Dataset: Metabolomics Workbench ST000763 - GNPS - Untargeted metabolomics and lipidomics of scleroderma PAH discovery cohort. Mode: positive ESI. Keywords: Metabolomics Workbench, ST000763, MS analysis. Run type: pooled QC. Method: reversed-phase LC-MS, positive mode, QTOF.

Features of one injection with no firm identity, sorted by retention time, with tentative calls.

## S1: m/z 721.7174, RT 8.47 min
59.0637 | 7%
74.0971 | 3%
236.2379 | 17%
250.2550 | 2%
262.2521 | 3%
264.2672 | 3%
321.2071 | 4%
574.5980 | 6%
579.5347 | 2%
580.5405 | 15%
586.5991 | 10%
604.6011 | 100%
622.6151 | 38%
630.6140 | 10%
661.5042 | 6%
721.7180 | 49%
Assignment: Tentative formulas, best first: C46H93N2O3+ 0.29.

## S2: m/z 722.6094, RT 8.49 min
100.1088 | 2%
147.1168 | 4%
149.1306 | 3%
189.1676 | 2%
215.1799 | 3%
229.1935 | 2%
243.2117 | 3%
282.2849 | 7%
287.2632 | 3%
301.2261 | 4%
319.2292 | 8%
369.3525 | 98% C27H45+
432.3596 | 2%
607.5613 | 11%
623.6164 | 2%
631.6212 | 9% C46H79+ (CHNO4 lost)
649.6321 | 4%
687.5799 | 9%
704.6021 | 3%
705.4962 | 4%
705.5344 | 2%
722.6066 | 100% C47H80NO4+ precursor
Assignment: Probably CE 20:4;O2, C47H76O4, as [M+NH4]+.

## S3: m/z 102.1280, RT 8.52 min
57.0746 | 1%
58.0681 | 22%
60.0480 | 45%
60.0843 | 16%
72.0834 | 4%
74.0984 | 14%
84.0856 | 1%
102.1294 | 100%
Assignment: Best ion formula, uncertain: C6H16N+.

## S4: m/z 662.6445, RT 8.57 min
264.2672 | 10%
266.2850 | 2%
278.2842 | 33% C19H36N+
296.2965 | 4% C19H38NO+
439.3779 | 4%
440.3816 | 7%
461.3615 | 3%
462.3661 | 10%
614.6270 | 2%
626.6218 | 10% C43H80NO+ (2 H2O lost)
644.6357 | 100% C43H82NO2+ (H2O lost)
662.6468 | 25% C43H84NO3+ precursor
Assignment: A weak lead: Cer 43:2;O2, C43H83NO3, [M+H]+.

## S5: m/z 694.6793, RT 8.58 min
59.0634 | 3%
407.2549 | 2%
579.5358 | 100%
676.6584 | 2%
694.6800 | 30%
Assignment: Likely inorganic or metal-containing ion.

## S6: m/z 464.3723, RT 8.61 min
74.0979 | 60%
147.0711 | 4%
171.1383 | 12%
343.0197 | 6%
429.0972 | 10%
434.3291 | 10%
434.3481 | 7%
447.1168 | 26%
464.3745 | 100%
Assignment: Best ion formula, uncertain: C28H50NO4+. This scan alone may not settle the call.

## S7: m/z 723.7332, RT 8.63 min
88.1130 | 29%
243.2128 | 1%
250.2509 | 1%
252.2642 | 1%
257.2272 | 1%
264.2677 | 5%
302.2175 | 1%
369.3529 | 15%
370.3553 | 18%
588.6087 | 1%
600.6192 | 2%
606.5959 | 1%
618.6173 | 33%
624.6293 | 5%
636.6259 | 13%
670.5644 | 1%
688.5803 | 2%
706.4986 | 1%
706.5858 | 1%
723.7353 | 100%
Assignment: Small ions: 88.1130 C5H14N+. Tentative formulas, best first: C46H95N2O3+ 0.43.

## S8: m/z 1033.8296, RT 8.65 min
282.2823 | 14%
308.2954 | 42% C20H38NO+
310.3104 | 32% C20H40NO+
609.5216 | 13%
611.5426 | 27%
637.5545 | 9%
748.5244 | 12%
938.5970 | 2%
998.7251 | 4%
1016.8090 | 100% C61H111NO8P+ (NH3 lost)
Assignment: Best ion formula, uncertain: C61H114N2O8P+.
Chance of each structure for C61H110NO8P [M+NH4]+: CCC=CCC=CCC=CCC=CCC=CCCCCCCCCCCCCCCCCCCCCCC(=O)OCC(O)COP(=O)(O)OCCNC(=O)CCCCCCCCCC=CCCCCCC: 0.14; CCCCC=CCCCCCCCCCCCCOCC(COP(=O)(O)OCCNC(=O)CCCCCCCCCC=CCCCCCC)OC(=O)CCCC=CCC=CCC=CCC=CCCCCC: 0.12; not listed: 0.74

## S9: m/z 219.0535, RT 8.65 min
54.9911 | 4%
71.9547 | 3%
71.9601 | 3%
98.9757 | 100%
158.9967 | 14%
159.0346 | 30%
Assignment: Likely metal adduct ion.

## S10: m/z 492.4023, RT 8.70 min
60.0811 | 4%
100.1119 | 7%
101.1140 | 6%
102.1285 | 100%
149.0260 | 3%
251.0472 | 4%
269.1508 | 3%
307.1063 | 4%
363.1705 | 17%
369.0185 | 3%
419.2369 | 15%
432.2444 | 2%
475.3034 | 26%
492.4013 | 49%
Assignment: Small ions: 102.1285 C6H16N+, 100.1119 C6H14N+. Tentative formulas, best first: C30H54NO4+ 0.08.

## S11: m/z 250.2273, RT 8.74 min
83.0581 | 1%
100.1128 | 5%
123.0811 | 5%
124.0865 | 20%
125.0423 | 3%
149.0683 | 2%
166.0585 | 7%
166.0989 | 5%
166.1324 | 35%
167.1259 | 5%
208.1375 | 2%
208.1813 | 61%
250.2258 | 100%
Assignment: Losses from the precursor: C3H6 to 208.1813. Small ions: 124.0865 C6H10N3+, 100.1128 C6H14N+.

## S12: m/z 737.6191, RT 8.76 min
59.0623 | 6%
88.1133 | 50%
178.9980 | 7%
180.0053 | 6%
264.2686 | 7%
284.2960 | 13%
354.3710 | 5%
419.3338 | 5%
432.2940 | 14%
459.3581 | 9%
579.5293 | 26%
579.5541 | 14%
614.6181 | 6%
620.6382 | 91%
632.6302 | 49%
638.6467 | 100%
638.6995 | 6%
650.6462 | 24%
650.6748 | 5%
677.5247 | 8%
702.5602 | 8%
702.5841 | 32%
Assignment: Best ion formula, uncertain: C47H81N2O4+. Another ion of the same compound would help confirm this.

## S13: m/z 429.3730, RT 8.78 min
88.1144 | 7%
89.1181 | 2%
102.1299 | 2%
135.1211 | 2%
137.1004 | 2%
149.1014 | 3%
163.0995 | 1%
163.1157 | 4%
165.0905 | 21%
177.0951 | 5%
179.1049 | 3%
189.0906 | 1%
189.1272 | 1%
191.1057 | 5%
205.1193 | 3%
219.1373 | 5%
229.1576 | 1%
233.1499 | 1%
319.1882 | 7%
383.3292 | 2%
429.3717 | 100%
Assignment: The ion is C29H49O2+.

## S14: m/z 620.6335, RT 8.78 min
95.0865 | 1%
133.0830 | 1%
254.2840 | 1% C17H36N+
266.2825 | 17%
284.2971 | 5%
354.3740 | 7% C23H48NO+
525.2111 | 3%
533.3458 | 6%
537.2415 | 1%
555.2654 | 1%
602.6272 | 26% C41H80NO+ (H2O lost)
603.3826 | 1%
603.4077 | 1%
620.6321 | 100% C41H82NO2+ precursor
Assignment: C41H82NO2+; most likely C41H81NO2 as [M+H]+. No structure assigned. This scan alone may not settle the call.
Chance of each structure for C41H81NO2 [M+H]+: CCCCCCCCCCCCCC=CC(O)C(C)NC(=O)CCCCCCCCCCCCCCCCCCCCCC (in silico): 0.13; not listed: 0.87

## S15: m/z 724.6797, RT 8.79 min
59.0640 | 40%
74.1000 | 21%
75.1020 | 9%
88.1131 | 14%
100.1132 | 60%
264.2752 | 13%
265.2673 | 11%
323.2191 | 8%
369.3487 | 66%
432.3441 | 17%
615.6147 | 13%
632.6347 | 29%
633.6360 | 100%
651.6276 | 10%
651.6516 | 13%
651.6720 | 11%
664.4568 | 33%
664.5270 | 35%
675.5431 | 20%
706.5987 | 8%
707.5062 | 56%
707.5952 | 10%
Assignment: Small ions: 100.1132 C6H14N+, 88.1131 C5H14N+.

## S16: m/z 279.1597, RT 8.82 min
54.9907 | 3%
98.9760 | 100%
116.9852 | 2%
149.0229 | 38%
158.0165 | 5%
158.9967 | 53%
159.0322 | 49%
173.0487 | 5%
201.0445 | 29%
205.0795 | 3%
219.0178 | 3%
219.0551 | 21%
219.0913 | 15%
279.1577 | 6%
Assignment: Probably not a sample metabolite as such: calcium adduct ion, CaC10H27N2O4+.

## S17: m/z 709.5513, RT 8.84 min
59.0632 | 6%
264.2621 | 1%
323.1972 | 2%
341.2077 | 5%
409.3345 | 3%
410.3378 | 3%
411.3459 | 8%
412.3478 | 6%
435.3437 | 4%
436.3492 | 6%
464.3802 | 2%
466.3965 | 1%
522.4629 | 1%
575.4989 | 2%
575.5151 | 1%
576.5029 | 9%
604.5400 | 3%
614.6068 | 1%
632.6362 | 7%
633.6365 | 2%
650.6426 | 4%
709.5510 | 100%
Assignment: Best ion formula, uncertain: C47H74NaO3+. Another ion of the same compound would help confirm this.

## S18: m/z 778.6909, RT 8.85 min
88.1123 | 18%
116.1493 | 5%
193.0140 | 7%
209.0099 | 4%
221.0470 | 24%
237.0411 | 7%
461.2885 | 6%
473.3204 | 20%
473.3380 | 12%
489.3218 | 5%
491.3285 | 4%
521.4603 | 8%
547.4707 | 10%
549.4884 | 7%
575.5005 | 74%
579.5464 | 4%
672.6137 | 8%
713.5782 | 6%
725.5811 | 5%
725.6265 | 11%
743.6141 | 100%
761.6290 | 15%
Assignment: The ion is C48H92NO6+. This scan alone may not settle the call.

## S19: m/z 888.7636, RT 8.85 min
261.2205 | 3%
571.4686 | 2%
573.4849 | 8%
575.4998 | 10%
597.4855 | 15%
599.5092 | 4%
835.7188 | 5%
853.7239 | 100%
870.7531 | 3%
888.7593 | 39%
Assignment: The ion is C55H102NO7+. This scan alone may not settle the call.

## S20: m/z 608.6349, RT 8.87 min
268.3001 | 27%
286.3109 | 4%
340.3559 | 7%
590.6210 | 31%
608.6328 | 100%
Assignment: C40H82NO2+; most likely C40H81NO2 as [M+H]+. No structure assigned.

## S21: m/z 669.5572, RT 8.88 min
135.1163 | 2%
147.1166 | 3%
161.1329 | 3% C12H17+
175.1484 | 2%
215.1795 | 2%
243.2113 | 2%
259.2412 | 2%
301.2169 | 7% C20H29O2+
367.3353 | 3%
369.3514 | 74% C27H45+
634.5850 | 13%
669.5614 | 100% C47H73O2+ precursor
Assignment: [M+H]+ of C47H72O2; a weak lead is CC(C=CC1=C(C)CCCC1(C)C)=CC=CC(C)=CC(=O)OC1CCC2(C)C(=CCC3C2CCC2(C)C(C(C)CCCC(C)C)CCC32)C1 or something close to it.
Chance of each structure for C47H72O2 [M+H]+: CC(C=CC1=C(C)CCCC1(C)C)=CC=CC(C)=CC(=O)OC1CCC2(C)C(=CCC3C2CCC2(C)C(C(C)CCCC(C)C)CCC32)C1: 0.26; CC(C=CC1=C(C)CCCC1(C)C)=CC=CC(C)=CC(=O)OC1CCC2(C)C(=CCC3C4CC(C(C)CCCC(C)C)CC4(C)CCC32)C1: 0.11; not listed: 0.63

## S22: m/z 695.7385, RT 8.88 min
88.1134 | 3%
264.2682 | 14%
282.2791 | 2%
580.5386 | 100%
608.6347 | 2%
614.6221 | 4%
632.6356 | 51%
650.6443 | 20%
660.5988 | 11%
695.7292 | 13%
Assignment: Likely inorganic or metal-containing ion.
